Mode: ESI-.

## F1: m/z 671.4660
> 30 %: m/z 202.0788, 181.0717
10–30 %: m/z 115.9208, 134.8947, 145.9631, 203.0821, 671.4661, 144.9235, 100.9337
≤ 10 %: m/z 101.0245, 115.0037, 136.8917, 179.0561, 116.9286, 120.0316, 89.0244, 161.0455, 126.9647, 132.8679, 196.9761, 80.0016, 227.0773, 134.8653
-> Ion formula C37H68O8P-; adduct and structure open. A better scan would help confirm this.

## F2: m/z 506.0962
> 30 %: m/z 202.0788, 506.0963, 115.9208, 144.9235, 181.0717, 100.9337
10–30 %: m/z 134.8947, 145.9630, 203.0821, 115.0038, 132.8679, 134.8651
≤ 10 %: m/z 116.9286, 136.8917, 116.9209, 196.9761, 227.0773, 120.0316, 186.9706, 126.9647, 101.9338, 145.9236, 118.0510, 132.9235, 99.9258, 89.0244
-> Reads as inorganic or metal-containing ion. Estimated probability 0.65.

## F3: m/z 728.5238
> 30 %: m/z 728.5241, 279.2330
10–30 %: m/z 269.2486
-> Likely formula C40H76NO8P ([M-H]-, ion C40H75NO8P-). Estimated probability 0.99.
Annotated peaks: 728.5241 C40H75NO8P- precursor; 279.2330 C18H31O2-; 269.2486 C17H33O2-

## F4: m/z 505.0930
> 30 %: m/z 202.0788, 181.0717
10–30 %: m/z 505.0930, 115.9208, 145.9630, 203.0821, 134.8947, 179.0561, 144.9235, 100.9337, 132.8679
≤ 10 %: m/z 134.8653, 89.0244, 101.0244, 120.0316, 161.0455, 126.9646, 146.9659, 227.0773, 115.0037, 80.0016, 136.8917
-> Small ions: 161.0455 C6H9O5-, 115.0037 C4H3O4-, 101.0244 C4H5O3-, 89.0244 C3H5O3-.

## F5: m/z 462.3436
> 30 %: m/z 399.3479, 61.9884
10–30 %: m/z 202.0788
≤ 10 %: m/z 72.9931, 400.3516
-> Small ions: 72.9931 C2HO3-. Candidate ion formulas, none certain: C24H48NO7- 0.84.

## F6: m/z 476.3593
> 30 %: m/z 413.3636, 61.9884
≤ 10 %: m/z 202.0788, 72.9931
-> Small ions: 72.9931 C2HO3-. Candidate ion formulas, none certain: C25H50NO7- 0.85.

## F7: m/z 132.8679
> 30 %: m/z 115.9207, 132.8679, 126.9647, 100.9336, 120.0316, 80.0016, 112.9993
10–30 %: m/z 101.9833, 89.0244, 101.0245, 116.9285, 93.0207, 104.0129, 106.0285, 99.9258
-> Not annotated.

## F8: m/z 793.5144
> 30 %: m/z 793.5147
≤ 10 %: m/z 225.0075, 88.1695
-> Likely the lipid SQDG 32:0 (C41H78O12S, [M-H]-). A better scan would help confirm this. Estimated probability 0.76.
Annotated peaks: 793.5147 C41H77O12S- precursor; 225.0075 C6H9O7S-

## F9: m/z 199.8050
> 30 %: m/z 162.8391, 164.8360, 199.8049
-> Reads as inorganic or metal-containing ion. A better scan would help confirm this. Estimated probability 0.55.

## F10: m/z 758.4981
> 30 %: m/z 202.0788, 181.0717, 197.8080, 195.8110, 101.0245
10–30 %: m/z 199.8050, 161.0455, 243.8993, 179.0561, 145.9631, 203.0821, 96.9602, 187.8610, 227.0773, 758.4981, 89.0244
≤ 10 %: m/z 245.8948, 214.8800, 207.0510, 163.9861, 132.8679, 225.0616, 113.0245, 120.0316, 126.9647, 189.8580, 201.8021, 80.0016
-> Likely formula C40H74NO10P ([M-H]-, ion C40H73NO10P-). A better scan would help confirm this. Estimated probability 0.93.
Annotated peaks: 758.4981 C40H73NO10P- precursor; 207.0510 C7H11O7-; 181.0717 C6H13O6-; 179.0561 C6H11O6-; 161.0455 C6H9O5-; 113.0245 C5H5O3-; 101.0245 C4H5O3-; 89.0244 C3H5O3-
